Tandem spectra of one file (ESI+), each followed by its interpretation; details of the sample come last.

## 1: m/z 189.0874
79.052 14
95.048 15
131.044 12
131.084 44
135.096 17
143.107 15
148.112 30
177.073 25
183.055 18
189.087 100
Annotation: Tentative composition C10H14NaO2+. A better scan would help confirm this. Much of the strong signal is not assigned to this ion. RT 4.1 min.

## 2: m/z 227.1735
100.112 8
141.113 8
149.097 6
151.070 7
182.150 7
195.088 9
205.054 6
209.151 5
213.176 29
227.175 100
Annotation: No formula scored well. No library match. RT 4.0 min.

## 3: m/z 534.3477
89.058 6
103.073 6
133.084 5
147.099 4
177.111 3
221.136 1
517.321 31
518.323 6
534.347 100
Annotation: Tentative composition C23H52NO12+. A better scan would help confirm this. RT 4.2 min.

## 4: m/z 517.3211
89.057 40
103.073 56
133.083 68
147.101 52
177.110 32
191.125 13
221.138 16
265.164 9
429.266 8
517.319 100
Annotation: Composition C23H49O12+; not identified further. A better scan would help confirm this. RT 4.2 min.

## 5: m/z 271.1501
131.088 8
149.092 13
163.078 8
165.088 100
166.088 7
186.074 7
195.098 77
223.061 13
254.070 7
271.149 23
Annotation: Tentative composition C10H19N6O3+. Possibly formed in the source. Confidence 0.71. RT 4.0 min.
Assigned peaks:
  m/z 271.149 precursor
  m/z 195.098 C7H11N6O+ loss of C3H8O2
  m/z 165.088 C6H9N6+
  m/z 149.092 C5H13N2O3+

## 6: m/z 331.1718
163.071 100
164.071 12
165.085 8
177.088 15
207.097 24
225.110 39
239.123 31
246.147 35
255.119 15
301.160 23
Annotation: Tentative composition C12H23N6O5+. A better scan would help confirm this. Confidence 0.76. RT 4.2 min.
Chance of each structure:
  COCN(COC)c1nc(NC=O)nc(N(COC)COC)n1 as [M+H]+, p=6%
  COCN(CO)c1nc(N(CO)COC)nc(N(CO)COC)n1 as [M+H-H2O]+, p=4%
  COCN(CO)c1nc(N(CO)CO)nc(N(COC)COC)n1 as [M+H-H2O]+, p=3%
  something else, p=87%
Assigned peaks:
  m/z 301.160 C11H21N6O4+ loss of CH2O
  m/z 255.119 C9H15N6O3+ loss of C3H8O2
  m/z 239.123 C9H15N6O2+ loss of C3H8O3
  m/z 225.110 C10H15N3O3+•
  m/z 207.097 C7H15N2O5+
  m/z 165.085 C5H13N2O4+

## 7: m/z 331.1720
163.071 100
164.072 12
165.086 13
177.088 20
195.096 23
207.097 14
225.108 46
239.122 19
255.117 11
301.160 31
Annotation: Tentative composition C12H23N6O5+. A better scan would help confirm this. Confidence 0.75. RT 4.2 min.
Chance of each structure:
  COCN(COC)c1nc(NC=O)nc(N(COC)COC)n1 as [M+H]+, p=6%
  COCN(CO)c1nc(N(CO)COC)nc(N(CO)COC)n1 as [M+H-H2O]+, p=4%
  COCN(CO)c1nc(N(CO)CO)nc(N(COC)COC)n1 as [M+H-H2O]+, p=3%
  something else, p=87%
Assigned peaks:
  m/z 301.160 C11H21N6O4+ loss of CH2O
  m/z 255.117 C9H15N6O3+ loss of C3H8O2
  m/z 225.108 C8H13N6O2+
  m/z 195.096 C6H15N2O5+
  m/z 177.088 C9H11N3O+•
  m/z 165.086 C5H13N2O4+

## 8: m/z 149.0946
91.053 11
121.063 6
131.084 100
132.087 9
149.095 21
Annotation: Likely formula C10H12O ([M+H]+, ion C10H13O+). Confidence 0.86. RT 4.1 min.
Assigned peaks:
  m/z 149.095 precursor
  m/z 131.084 C10H11+ loss of H2O
  m/z 121.063 C8H9O+ loss of C2H4
  m/z 91.053 C7H7+ loss of C3H6O

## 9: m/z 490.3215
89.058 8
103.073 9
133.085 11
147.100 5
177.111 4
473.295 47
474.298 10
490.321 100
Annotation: Tentative composition C21H48NO11+. A better scan would help confirm this. RT 4.1 min.

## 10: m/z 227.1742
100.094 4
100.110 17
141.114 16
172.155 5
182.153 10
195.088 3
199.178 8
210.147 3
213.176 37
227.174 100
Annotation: Precursor loses CO to 199.178, CH3NO to 182.153. No formula scored well. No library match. RT 4.1 min.

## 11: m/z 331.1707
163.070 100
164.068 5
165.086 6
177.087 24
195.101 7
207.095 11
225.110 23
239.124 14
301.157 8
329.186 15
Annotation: Tentative composition C12H23N6O5+. A better scan would help confirm this. Confidence 0.71. RT 4.2 min.
Assigned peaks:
  m/z 239.124 C9H15N6O2+ loss of C3H8O3
  m/z 225.110 C10H15N3O3+•
  m/z 177.087 C7H9N6+
  m/z 165.086 C5H13N2O4+
  m/z 163.070 C5H11N2O4+

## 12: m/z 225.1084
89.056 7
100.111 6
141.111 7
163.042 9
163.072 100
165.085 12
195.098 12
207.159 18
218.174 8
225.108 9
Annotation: Precursor loses CH2O to 195.098. No formula scored well. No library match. RT 4.0 min.

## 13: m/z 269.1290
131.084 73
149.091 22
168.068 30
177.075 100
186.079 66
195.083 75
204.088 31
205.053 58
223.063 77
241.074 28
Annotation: Small ions: 149.091 C5H13N2O3+, 131.084 C10H11+. No formula scored well. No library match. RT 4.1 min.

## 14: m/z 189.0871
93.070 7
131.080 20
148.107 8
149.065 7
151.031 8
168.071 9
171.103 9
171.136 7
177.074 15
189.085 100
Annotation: Small ions: 131.080 C5H11N2O2+. No formula scored well. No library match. RT 4.2 min.

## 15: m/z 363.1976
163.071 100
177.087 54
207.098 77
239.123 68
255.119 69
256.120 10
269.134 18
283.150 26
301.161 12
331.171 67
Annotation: [M+H]+ of C13H26N6O6; a weak lead is COCN(CO)c1nc(N(CO)COC)nc(N(COC)COC)n1 or something close to it. Likely class: Organonitrogen compounds. Confidence 0.53. RT 4.1 min.
Chance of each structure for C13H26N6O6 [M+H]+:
  COCN(CO)c1nc(N(CO)COC)nc(N(COC)COC)n1, p=46%
  COCN(COC)c1nc(N(CO)CO)nc(N(COC)COC)n1, p=8%
  COCN(CO)c1nc(N(COC)COC)nc(N(CO)C(C)O)n1, p=4%
  something else, p=42%
Assigned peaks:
  m/z 331.171 C12H23N6O5+ loss of CH4O
  m/z 283.150 C11H19N6O3+ loss of C2H8O3
  m/z 269.134 C10H17N6O3+ loss of C3H10O3
  m/z 255.119 C11H17N3O4+•
  m/z 163.071 C6H7N6+

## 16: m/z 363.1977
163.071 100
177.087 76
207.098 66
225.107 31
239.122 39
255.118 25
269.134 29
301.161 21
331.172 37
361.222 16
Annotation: Likely formula C13H26N6O6 ([M+H]+, ion C13H27N6O6+). Confidence 0.90. RT 4.0 min.
Chance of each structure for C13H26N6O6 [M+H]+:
  COCN(CO)c1nc(N(CO)COC)nc(N(COC)COC)n1, p=46%
  COCN(COC)c1nc(N(CO)CO)nc(N(COC)COC)n1, p=23%
  something else, p=31%
Assigned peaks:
  m/z 269.134 C10H17N6O3+ loss of C3H10O3
  m/z 239.122 C8H19N2O6+
  m/z 225.107 C7H17N2O6+
  m/z 207.098 C10H13N3O2+•
  m/z 177.087 C7H9N6+
  m/z 163.071 C6H7N6+

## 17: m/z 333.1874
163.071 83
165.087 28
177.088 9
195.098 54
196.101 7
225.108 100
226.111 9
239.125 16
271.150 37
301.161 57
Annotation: Likely formula C12H24N6O5 ([M+H]+, ion C12H25N6O5+). Confidence 0.96. RT 4.0 min.
Chance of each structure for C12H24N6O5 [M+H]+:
  COCN(COC)c1nc(NCO)nc(N(COC)COC)n1, p=47%
  COCNc1nc(N(CO)COC)nc(N(COC)COC)n1, p=30%
  something else, p=23%
Assigned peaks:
  m/z 301.161 C11H21N6O4+ loss of CH4O
  m/z 271.150 C10H19N6O3+ loss of C2H6O2
  m/z 239.125 C11H17N3O3+•
  m/z 195.098 C9H13N3O2+•
  m/z 177.088 C7H9N6+
  m/z 165.087 C6H9N6+

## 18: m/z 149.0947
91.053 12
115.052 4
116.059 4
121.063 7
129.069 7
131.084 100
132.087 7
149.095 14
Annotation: Likely formula C10H12O ([M+H]+, ion C10H13O+). Confidence 0.86. RT 4.2 min.
Assigned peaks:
  m/z 149.095 precursor
  m/z 131.084 C10H11+ loss of H2O
  m/z 91.053 C7H7+ loss of C3H6O

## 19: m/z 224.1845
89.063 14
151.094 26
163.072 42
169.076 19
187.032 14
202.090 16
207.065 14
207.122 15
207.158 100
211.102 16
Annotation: Precursor loses NH3 to 207.158. No formula scored well. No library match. RT 4.2 min.

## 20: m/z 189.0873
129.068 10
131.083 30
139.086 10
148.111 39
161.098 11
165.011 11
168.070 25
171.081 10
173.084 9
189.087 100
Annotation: Tentative composition C10H14NaO2+. A better scan would help confirm this. RT 4.2 min.

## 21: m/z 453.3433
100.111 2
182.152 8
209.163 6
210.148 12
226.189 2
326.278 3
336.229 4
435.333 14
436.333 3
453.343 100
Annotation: Composition C24H45N4O4+; not identified further. Likely class: Lactams. Confidence 0.99. RT 4.1 min.
Assigned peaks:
  m/z 453.343 precursor
  m/z 326.278 C18H36N3O2+
  m/z 226.189 C12H24N3O+
  m/z 210.148 C12H20NO2+
  m/z 209.163 C12H21N2O+
  m/z 100.111 C6H14N+

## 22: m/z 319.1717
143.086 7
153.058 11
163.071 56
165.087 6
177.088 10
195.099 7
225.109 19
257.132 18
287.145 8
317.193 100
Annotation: Tentative composition C11H23N6O5+. Another ion of the same compound would help confirm this. RT 4.1 min.

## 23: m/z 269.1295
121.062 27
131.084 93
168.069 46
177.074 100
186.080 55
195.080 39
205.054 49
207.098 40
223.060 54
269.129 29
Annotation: Small ions: 131.084 C10H11+. No formula scored well. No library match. RT 4.2 min.

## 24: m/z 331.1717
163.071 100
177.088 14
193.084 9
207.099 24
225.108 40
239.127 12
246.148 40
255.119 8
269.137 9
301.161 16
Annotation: Tentative composition C12H23N6O5+. A better scan would help confirm this. Confidence 0.76. RT 4.1 min.
Chance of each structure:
  COCN(COC)c1nc(NC=O)nc(N(COC)COC)n1 as [M+H]+, p=6%
  COCN(CO)c1nc(N(CO)COC)nc(N(CO)COC)n1 as [M+H-H2O]+, p=4%
  COCN(CO)c1nc(N(CO)CO)nc(N(COC)COC)n1 as [M+H-H2O]+, p=3%
  something else, p=87%
Assigned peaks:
  m/z 301.161 C11H21N6O4+ loss of CH2O
  m/z 255.119 C9H15N6O3+ loss of C3H8O2
  m/z 225.108 C8H13N6O2+
  m/z 207.099 C10H13N3O2+•
  m/z 177.088 C7H9N6+
  m/z 163.071 C6H7N6+

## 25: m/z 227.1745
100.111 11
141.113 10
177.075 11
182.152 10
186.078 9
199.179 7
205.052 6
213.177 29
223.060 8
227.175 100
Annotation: Composition C12H23N2O2+; not identified further. A better scan would help confirm this. RT 4.2 min.

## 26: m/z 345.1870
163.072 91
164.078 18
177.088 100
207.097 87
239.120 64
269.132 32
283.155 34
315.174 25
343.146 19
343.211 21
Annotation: Tentative composition C13H25N6O5+. Another ion of the same compound would help confirm this. Confidence 0.88. RT 4.2 min.
Assigned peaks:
  m/z 207.097 C7H15N2O5+
  m/z 177.088 C7H9N6+
  m/z 163.072 C6H7N6+

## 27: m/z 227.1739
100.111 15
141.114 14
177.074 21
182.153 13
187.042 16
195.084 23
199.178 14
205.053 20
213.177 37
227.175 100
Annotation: Precursor loses CO to 199.178. Small ions: 100.111 C6H14N+. No formula scored well. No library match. RT 4.1 min.

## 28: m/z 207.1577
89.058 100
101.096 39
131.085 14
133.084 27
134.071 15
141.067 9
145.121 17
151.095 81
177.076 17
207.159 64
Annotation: Likely formula C10H22O4 ([M+H]+, ion C10H23O4+). Confidence 0.85. RT 4.2 min.
Chance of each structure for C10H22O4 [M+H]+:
  Triethylene glycol monobutyl ether, CCCCOCCOCCOCCO, p=28%
  something else, p=72%
Assigned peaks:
  m/z 207.159 precursor
  m/z 151.095 C6H15O4+ loss of C4H8
  m/z 145.121 C8H17O2+ loss of C2H6O2
  m/z 133.084 C6H13O3+ loss of C4H10O
  m/z 101.096 C6H13O+
  m/z 89.058 C4H9O2+

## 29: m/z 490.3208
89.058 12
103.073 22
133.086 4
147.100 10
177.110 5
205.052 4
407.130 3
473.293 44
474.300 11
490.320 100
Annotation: Tentative composition C21H48NO11+. A better scan would help confirm this. Confidence 0.72. RT 4.1 min.
Chance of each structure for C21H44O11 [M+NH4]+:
  COCCOCCOCCOCCOCCOCCOCCOCCOCCOCCO, p=26%
  OCCCOCCOCCOCCOCCOCCOCCOCCOCCOCCO (in silico), p=3%
  something else, p=71%
Assigned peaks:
  m/z 490.320 precursor
  m/z 473.293 C21H45O11+ loss of NH3
  m/z 147.100 C7H15O3+
  m/z 133.086 C6H13O3+

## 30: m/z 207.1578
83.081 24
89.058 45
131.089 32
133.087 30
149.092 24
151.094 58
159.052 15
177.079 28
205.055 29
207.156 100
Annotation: Tentative composition C10H23O4+. A better scan would help confirm this. Much of the strong signal is not assigned to this ion. RT 4.2 min.

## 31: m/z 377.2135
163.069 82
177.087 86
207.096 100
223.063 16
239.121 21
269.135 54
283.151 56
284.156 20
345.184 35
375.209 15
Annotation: [M+H]+ of C14H28N6O6, probably COCN(CO)c1nc(N(COC)COC)nc(N(COC)COC)n1. Likely class: Organonitrogen compounds. Confidence 0.75. RT 4.1 min.
Chance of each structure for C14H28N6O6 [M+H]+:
  COCN(CO)c1nc(N(COC)COC)nc(N(COC)COC)n1, p=75%
  COCN(COC)c1nc(N(COC)COC)nc(N(COC)OC)n1, p=5%
  something else, p=20%
Assigned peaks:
  m/z 283.151 C13H21N3O4+•
  m/z 269.135 C12H19N3O4+•
  m/z 207.096 C7H15N2O5+
  m/z 177.087 C7H9N6+

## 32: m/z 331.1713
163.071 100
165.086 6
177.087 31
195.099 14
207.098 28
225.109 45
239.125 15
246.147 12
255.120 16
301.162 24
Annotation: Tentative composition C12H23N6O5+. Possibly formed in the source. Confidence 0.78. RT 4.1 min.
Assigned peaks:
  m/z 255.120 C11H17N3O4+•
  m/z 239.125 C11H17N3O3+•
  m/z 225.109 C10H15N3O3+•
  m/z 195.099 C9H13N3O2+•
  m/z 165.086 C5H13N2O4+
  m/z 163.071 C6H7N6+

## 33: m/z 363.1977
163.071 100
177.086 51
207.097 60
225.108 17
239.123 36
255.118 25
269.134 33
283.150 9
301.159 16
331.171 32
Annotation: [M+H]+ of C13H26N6O6; a weak lead is COCN(CO)c1nc(N(CO)COC)nc(N(COC)COC)n1 or something close to it. Likely class: Organonitrogen compounds. Confidence 0.53. RT 4.1 min.
Chance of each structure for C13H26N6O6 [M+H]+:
  COCN(CO)c1nc(N(CO)COC)nc(N(COC)COC)n1, p=45%
  COCN(COC)c1nc(N(CO)CO)nc(N(COC)COC)n1, p=8%
  COCN(CO)c1nc(N(COC)COC)nc(N(CO)C(C)O)n1, p=4%
  something else, p=43%
Assigned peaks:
  m/z 331.171 C12H23N6O5+ loss of CH4O
  m/z 301.159 C11H21N6O4+ loss of C2H6O2
  m/z 269.134 C10H17N6O3+ loss of C3H10O3
  m/z 225.108 C7H17N2O6+
  m/z 207.097 C7H15N2O5+

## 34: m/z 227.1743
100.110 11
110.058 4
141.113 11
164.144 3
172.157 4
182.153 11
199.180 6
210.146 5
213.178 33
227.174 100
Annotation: Precursor loses NH3 to 210.146, CH3NO to 182.153. No formula scored well. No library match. RT 4.1 min.

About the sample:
Source given for the study: Sediment community
Instrument: maXis
Study design: Standards and controls accompanying a study of the metabolome of Belizean sediment. The runs include pure compound standards, a resin blank and sediment extracts made with different solvents.
Material: sediment extract
Extract: ethyl acetate
Method: maXis
Dataset: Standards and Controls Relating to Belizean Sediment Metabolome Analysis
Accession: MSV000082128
